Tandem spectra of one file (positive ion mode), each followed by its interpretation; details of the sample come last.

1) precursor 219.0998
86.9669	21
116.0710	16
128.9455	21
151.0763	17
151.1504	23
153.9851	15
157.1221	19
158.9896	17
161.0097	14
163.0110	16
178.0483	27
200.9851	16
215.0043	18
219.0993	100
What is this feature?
Tentative composition C11H16NaO3+. This ion alone may not settle the call. Some main peaks are unassigned, so the spectrum may be mixed. RT = 292 s

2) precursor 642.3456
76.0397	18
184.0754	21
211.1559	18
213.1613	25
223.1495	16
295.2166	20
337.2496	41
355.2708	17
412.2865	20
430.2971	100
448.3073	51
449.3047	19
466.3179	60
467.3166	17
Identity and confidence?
Tentative composition C30H53NNaO12+. RT = 293 s

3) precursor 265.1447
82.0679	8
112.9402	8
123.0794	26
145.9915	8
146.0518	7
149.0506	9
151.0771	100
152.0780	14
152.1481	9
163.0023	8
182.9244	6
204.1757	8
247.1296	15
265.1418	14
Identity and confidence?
Tentative composition C15H21O4+. This scan alone may not settle the call. Some main peaks are unassigned, so the spectrum may be mixed. RT = 302 s

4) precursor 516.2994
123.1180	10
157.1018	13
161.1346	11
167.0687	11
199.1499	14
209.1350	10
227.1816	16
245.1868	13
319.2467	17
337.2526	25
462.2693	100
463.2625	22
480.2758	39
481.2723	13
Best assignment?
The ion is C26H46NO7S+. RT = 302 s

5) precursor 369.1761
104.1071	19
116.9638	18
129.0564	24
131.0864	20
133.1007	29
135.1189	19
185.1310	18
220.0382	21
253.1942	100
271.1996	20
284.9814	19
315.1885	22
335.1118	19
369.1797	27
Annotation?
Neutral losses: H3PO4 to 271.1996. Fragments with one fitting formula: 104.1071 C5H14NO+. Commonly read as 104.1071 (choline), though other structures fit. No confident formula. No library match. RT = 304 s

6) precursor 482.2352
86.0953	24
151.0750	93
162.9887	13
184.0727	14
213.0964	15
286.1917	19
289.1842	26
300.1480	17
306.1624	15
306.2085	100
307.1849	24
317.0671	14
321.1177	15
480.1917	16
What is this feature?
No confident formula. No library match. RT = 305 s

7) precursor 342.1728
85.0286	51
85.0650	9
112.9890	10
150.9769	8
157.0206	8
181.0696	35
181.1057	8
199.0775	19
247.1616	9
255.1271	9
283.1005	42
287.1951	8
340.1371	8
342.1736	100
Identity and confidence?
Neutral losses: C3H9N to 283.1005. Fragments with one fitting formula: 85.0650 C5H9O+, 85.0286 C4H5O2+. No confident formula. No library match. RT = 306 s

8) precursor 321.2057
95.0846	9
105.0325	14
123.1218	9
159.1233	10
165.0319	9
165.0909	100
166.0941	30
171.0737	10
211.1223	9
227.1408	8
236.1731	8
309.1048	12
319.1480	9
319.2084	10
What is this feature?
Likely 5'-Carboxy-alpha-chromanol, Cc1c(C)c2c(c(C)c1O)CCC(C)(CCCC(C)C(=O)O)O2 (C19H28O4, [M+H]+). (p = 0.79). RT = 317 s.
Peak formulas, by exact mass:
- 95.0846 = C7H11+
- 165.0909 = C10H13O2+
Structure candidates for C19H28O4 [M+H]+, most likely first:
- 5'-Carboxy-alpha-chromanol, Cc1c(C)c2c(c(C)c1O)CCC(C)(CCCC(C)C(=O)O)O2 79%
- none of these 21%

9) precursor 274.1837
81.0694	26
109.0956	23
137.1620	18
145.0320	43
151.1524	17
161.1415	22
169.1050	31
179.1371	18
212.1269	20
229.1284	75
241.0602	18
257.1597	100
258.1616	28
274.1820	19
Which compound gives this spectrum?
Tentative composition C14H28NO2S+. This scan alone may not settle the call. Some main peaks are unassigned, so the spectrum may be mixed. RT = 318 s

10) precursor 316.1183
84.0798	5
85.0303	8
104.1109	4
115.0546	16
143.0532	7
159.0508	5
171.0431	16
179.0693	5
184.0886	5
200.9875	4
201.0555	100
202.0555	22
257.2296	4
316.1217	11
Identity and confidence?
The ion is C17H18NO5+. This scan alone may not settle the call. (p = 0.94). RT = 326 s.
Peak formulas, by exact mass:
- 84.0798 = C5H10N+
- 115.0546 = C9H7+
- 201.0555 = C12H9O3+
- 316.1217 = C17H18NO5+ (precursor)

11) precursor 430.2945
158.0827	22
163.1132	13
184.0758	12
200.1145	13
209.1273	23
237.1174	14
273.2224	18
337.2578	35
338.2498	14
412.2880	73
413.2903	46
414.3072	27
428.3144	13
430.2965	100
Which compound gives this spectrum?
The ion is C26H40NO4+. This scan alone may not settle the call. RT = 327 s

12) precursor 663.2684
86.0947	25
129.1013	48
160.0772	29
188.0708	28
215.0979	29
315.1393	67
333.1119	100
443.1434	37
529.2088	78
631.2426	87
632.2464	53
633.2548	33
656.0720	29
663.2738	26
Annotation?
Neutral losses: CH4O to 631.2426. No confident formula. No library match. RT = 329 s

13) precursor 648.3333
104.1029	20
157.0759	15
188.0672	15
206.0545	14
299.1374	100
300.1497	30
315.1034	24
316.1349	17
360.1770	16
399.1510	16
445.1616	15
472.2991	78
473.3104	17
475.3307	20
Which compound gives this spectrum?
Tentative composition C32H51NNaO11+. This scan alone may not settle the call. RT = 335 s

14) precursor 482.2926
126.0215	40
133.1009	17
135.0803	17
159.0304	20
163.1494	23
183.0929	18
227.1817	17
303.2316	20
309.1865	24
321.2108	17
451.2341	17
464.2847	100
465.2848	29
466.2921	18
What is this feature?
Fragments with one fitting formula: 135.0803 C9H11O+, 133.1009 C10H13+. No confident formula. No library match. RT = 338 s

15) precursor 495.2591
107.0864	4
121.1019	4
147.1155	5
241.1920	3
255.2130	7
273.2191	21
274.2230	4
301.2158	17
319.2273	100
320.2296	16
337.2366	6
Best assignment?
Ion C26H39O9+, likely [M+H]+ of C26H38O9; structure open. This scan alone may not settle the call. (p = 0.71). RT = 347 s.
Peak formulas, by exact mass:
- 107.0864 = C8H11+
- 301.2158 = C20H29O2+
- 319.2273 = C20H31O3+
- 337.2366 = C20H33O4+

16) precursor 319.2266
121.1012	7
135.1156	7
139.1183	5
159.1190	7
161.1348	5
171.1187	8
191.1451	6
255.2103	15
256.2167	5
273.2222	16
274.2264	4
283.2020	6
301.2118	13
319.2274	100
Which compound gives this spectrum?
The ion is C20H31O3+. RT = 348 s

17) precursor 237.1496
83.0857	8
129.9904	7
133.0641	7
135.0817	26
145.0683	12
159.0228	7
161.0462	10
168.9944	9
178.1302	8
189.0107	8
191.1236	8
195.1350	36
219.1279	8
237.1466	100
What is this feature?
Fragments with one fitting formula: 83.0857 C6H11+. No confident formula. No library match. RT = 364 s

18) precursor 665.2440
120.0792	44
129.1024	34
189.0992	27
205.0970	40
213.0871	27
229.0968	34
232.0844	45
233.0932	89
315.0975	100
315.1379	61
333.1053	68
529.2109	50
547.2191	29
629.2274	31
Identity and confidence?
Fragments with one fitting formula: 129.1024 C6H13N2O+. No confident formula. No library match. RT = 365 s

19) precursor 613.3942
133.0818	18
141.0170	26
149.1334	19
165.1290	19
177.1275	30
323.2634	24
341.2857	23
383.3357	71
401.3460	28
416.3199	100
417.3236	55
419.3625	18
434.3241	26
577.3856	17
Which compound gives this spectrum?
The ion is C33H57O10+. This scan alone may not settle the call. Some main peaks are unassigned, so the spectrum may be mixed. RT = 365 s

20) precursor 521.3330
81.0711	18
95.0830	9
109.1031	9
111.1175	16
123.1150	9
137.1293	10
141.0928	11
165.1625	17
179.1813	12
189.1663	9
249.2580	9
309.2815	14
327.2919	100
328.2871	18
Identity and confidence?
Tentative composition C26H49O10+. This scan alone may not settle the call. RT = 394 s

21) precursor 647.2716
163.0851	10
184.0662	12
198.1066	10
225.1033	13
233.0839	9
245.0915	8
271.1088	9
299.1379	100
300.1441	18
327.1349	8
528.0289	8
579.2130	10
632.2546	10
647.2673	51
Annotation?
No confident formula. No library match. RT = 399 s

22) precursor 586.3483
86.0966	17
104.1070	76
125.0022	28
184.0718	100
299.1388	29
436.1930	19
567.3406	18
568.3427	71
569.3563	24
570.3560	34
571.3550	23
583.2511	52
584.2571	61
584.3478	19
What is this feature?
Tentative composition C28H54NNaO8P+. RT = 407 s

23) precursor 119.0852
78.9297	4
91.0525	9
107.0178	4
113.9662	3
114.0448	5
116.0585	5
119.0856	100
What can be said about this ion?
The ion is C9H11+. This scan alone may not settle the call. RT = 409 s

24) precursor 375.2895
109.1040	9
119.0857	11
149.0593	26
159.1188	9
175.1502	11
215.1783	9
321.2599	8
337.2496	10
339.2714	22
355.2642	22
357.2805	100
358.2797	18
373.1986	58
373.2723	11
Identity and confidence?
The ion is C24H39O3+. RT = 428 s

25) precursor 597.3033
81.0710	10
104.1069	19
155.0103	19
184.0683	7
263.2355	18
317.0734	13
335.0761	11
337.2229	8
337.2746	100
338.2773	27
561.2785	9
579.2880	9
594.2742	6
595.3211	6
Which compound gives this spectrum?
Tentatively the lipid LPI 18:2 (C27H49O12P, [M+H]+). This scan alone may not settle the call. (p = 0.55). RT = 453 s.
Peak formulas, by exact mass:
- 155.0103 = C3H8O5P+
- 337.2229 = C16H33O7+
- 337.2746 = C21H37O3+

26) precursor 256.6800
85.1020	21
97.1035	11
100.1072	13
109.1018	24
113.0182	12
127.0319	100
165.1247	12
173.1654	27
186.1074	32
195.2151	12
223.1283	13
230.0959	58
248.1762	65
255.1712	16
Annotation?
No confident formula. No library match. RT = 465 s

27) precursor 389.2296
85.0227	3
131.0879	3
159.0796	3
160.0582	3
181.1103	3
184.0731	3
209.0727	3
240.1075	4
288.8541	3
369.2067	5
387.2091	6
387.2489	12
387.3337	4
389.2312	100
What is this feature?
Tentative composition C21H34NaO5+. This scan alone may not settle the call. RT = 466 s

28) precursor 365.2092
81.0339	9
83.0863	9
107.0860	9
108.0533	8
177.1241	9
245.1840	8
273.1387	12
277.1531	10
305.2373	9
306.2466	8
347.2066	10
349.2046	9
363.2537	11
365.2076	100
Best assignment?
Tentative composition C22H30NaO3+. This ion alone may not settle the call. RT = 480 s

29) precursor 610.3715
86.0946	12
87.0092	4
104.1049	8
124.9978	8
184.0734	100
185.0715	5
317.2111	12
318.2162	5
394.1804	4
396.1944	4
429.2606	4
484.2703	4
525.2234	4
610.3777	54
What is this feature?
No confident formula. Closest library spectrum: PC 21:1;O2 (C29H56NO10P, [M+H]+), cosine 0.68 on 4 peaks; too weak to name it. RT = 489 s

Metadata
Species: Homo sapiens
Instrument: maXis 4G
Preparation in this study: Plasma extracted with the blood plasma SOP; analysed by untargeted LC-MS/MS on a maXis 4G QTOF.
Clinical group: healthy
Material: blood plasma
Dataset: Nobel twin study blood plasma
